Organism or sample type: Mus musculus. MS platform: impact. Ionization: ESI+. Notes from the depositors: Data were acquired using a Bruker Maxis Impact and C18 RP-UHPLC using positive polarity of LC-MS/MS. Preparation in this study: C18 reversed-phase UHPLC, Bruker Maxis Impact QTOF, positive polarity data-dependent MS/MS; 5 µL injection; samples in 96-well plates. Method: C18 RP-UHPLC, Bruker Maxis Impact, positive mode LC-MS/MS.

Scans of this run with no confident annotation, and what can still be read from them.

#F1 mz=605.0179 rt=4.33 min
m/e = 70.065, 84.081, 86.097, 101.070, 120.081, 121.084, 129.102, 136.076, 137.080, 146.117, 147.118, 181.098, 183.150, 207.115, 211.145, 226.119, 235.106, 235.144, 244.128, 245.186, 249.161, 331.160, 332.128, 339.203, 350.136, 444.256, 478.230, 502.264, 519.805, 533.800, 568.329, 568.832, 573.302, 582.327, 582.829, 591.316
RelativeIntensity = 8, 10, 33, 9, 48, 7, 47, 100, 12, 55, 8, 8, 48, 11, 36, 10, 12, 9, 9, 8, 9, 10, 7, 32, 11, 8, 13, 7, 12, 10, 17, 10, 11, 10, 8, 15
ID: Small ions: 146.117 C7H16NO2+, 136.076 C8H10NO+, 101.070 C4H9N2O+, 86.097 C5H12N+, 84.081 C5H10N+, 70.065 C4H8N+. Often a marker: 136.076 (tyrosine immonium), 86.097 (leucine or isoleucine immonium); isomers are possible.

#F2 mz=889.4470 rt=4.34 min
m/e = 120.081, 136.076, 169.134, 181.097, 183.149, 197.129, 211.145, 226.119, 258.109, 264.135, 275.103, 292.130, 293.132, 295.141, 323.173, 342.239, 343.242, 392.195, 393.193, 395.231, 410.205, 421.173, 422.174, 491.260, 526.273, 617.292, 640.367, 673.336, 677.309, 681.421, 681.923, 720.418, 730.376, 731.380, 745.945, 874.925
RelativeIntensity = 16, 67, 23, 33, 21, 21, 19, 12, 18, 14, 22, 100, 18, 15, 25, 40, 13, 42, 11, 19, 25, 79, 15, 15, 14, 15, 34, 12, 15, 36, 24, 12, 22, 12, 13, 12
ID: Small ions: 136.076 C8H10NO+. Often a marker: 136.076 (tyrosine immonium); isomers are possible.

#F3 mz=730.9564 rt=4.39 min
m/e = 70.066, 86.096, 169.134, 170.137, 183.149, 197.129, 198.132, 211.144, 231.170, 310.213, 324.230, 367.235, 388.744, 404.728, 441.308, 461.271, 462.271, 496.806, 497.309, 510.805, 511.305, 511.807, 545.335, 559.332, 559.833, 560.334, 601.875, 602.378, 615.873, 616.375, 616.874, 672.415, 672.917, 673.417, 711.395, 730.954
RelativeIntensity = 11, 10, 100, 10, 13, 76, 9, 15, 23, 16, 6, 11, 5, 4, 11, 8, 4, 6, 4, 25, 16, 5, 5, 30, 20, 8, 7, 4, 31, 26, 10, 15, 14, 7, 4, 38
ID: Small ions: 169.134 C9H17N2O+, 86.096 C5H12N+, 70.066 C4H8N+.

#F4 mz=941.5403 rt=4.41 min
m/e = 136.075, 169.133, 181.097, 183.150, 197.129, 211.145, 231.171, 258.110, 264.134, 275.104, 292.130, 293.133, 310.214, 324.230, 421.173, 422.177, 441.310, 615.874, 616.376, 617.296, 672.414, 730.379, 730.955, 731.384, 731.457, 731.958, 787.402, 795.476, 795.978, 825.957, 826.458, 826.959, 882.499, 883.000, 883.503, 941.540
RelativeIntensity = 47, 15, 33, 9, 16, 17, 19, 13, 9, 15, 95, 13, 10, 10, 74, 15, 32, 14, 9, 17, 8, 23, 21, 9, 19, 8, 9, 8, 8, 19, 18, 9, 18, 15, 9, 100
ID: Small ions: 169.133 C9H17N2O+, 136.075 C8H10NO+. Often a marker: 136.075 (tyrosine immonium); isomers are possible.

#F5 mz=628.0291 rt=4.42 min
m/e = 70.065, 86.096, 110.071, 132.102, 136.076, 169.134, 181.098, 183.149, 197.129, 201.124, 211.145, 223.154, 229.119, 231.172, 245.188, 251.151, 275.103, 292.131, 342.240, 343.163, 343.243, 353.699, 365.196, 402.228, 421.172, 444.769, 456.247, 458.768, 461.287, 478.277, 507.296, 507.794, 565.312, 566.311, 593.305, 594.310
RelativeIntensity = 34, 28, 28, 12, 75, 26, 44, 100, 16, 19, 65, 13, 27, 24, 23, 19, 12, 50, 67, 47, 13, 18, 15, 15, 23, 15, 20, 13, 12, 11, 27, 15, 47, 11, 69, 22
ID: Small ions: 169.134 C9H17N2O+, 136.076 C8H10NO+, 132.102 C6H14NO2+, 110.071 C5H8N3+, 86.096 C5H12N+, 70.065 C4H8N+. Often a marker: 136.076 (tyrosine immonium), 110.071 (histidine immonium), 86.096 (leucine or isoleucine immonium); isomers are possible.

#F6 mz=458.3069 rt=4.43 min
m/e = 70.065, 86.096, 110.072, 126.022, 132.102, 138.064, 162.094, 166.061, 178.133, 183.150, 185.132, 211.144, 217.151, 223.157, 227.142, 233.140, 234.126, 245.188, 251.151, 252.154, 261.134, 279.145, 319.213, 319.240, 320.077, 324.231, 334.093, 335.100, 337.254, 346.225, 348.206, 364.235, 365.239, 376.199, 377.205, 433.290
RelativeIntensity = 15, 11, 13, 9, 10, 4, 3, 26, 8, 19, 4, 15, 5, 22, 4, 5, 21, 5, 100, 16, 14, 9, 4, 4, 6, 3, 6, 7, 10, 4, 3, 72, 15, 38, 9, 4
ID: Small ions: 132.102 C6H14NO2+, 86.096 C5H12N+, 70.065 C4H8N+.

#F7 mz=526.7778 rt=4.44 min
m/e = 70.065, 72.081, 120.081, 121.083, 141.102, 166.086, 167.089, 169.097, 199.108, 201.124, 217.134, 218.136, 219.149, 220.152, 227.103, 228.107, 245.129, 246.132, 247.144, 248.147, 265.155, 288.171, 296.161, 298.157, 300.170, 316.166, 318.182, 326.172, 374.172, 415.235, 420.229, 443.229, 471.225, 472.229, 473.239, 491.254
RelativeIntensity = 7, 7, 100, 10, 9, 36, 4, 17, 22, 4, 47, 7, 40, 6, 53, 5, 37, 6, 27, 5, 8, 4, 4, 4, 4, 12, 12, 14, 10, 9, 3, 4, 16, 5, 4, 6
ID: Small ions: 141.102 C7H13N2O+, 72.081 C4H10N+, 70.065 C4H8N+.

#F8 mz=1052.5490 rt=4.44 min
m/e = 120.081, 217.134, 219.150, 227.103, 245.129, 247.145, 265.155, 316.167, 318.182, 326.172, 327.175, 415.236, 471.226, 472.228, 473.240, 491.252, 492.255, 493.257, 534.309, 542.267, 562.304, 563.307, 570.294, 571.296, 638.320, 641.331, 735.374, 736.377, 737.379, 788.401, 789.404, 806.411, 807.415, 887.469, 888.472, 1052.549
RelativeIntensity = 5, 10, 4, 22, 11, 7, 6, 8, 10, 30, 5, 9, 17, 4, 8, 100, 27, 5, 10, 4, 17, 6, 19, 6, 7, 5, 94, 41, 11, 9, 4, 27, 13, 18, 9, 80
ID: [M+H]+ of C55H73N9O12; a weak lead is CC(NC(=O)C(NC(=O)C(N)Cc1ccccc1)C(C)C)C(=O)N1CCCC1C(=O)NC(Cc1ccccc1)C(=O)N1CCCC1C(=O)NC(CCC(=O)O)C(=O)NC(C(=O)NC(Cc1ccccc1)C(=O)O)C(C)C or something close to it. Class: Carboxylic acids and derivatives. Confidence 0.67.
Peak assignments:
217.134 = C13H17N2O+
219.150 = C13H19N2O+
245.129 = C14H17N2O2+
247.145 = C14H19N2O2+
265.155 = C14H21N2O3+
326.172 = C16H20N7O+
1052.549 = C55H74N9O12+ (precursor)
Ranked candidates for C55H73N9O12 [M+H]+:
CC(NC(=O)C(NC(=O)C(N)Cc1ccccc1)C(C)C)C(=O)N1CCCC1C(=O)NC(Cc1ccccc1)C(=O)N1CCCC1C(=O)NC(CCC(=O)O)C(=O)NC(C(=O)NC(Cc1ccccc1)C(=O)O)C(C)C 67%
none of these 33%

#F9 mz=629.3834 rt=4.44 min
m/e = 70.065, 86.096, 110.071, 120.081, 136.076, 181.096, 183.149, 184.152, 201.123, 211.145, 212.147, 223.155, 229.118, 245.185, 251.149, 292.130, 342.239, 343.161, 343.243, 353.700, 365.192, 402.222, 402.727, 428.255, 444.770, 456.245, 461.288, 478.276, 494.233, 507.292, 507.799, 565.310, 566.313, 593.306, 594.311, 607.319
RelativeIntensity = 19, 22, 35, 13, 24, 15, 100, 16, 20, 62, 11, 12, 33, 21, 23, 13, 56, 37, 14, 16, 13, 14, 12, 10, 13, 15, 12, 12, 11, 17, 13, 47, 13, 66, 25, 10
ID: Small ions: 136.076 C8H10NO+, 110.071 C5H8N3+, 86.096 C5H12N+, 70.065 C4H8N+. Often a marker: 136.076 (tyrosine immonium), 110.071 (histidine immonium), 86.096 (leucine or isoleucine immonium); isomers are possible.

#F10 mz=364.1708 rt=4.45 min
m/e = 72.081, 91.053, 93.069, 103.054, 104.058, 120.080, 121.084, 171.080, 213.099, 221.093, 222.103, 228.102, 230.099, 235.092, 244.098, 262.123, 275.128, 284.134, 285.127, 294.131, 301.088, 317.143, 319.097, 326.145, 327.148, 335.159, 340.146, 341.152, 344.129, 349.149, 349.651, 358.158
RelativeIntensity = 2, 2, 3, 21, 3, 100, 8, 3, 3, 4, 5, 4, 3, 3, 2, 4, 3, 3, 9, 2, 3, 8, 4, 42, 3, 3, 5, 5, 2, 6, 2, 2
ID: Small ions: 103.054 C8H7+.

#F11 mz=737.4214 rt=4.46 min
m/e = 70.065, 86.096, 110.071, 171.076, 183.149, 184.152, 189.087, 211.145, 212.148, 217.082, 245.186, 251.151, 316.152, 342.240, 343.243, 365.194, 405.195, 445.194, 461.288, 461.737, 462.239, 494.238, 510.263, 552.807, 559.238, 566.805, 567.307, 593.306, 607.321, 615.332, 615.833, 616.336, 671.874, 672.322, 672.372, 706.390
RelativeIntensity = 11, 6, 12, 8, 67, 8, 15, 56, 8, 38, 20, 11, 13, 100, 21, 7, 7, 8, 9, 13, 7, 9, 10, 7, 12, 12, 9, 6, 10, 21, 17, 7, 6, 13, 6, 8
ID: Small ions: 171.076 C7H11N2O3+, 110.071 C5H8N3+, 86.096 C5H12N+, 70.065 C4H8N+.

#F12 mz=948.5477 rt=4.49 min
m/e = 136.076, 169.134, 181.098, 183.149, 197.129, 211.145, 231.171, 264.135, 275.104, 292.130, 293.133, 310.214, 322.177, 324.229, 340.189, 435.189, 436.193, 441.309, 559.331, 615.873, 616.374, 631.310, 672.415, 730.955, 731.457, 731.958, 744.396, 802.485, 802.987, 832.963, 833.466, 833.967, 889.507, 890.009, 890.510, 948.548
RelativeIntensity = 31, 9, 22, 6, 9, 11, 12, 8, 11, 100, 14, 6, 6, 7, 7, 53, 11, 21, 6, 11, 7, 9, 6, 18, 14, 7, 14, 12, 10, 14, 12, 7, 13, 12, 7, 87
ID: Losses from the precursor: C6H10O4 to 802.485. Small ions: 169.134 C9H17N2O+, 136.076 C8H10NO+. Often a marker: 136.076 (tyrosine immonium); isomers are possible.

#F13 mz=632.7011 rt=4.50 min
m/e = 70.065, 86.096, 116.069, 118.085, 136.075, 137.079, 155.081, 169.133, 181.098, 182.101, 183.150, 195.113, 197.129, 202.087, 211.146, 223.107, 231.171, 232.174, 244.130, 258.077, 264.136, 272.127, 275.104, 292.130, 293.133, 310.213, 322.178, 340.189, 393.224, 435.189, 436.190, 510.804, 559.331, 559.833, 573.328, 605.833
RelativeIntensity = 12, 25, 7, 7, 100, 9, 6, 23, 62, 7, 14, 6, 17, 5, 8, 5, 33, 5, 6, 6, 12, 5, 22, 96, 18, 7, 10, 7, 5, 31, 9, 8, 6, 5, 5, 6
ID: Small ions: 136.075 C8H10NO+, 86.096 C5H12N+, 70.065 C4H8N+. Often a marker: 136.075 (tyrosine immonium), 86.096 (leucine or isoleucine immonium); isomers are possible.

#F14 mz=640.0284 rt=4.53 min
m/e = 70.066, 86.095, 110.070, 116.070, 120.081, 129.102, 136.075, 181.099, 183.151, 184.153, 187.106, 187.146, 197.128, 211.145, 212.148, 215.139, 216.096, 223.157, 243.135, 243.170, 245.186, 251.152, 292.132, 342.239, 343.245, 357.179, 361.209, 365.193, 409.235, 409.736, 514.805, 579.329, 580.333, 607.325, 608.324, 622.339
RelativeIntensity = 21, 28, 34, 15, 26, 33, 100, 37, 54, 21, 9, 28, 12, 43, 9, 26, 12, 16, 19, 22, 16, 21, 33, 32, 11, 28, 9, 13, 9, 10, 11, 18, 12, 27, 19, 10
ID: Small ions: 116.070 C5H10NO2+, 86.095 C5H12N+, 70.066 C4H8N+. Often a marker: 86.095 (leucine or isoleucine immonium), 70.066 (proline immonium); isomers are possible.

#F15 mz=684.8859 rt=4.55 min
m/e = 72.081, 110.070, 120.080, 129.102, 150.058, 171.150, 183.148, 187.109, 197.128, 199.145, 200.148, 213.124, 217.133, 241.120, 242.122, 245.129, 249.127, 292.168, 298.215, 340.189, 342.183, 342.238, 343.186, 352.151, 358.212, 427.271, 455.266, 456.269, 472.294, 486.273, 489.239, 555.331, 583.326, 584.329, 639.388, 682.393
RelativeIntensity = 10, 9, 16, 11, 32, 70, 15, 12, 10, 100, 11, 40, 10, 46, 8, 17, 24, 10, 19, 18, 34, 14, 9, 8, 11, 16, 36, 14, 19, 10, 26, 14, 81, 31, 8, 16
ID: Small ions: 110.070 C5H8N3+, 72.081 C4H10N+.
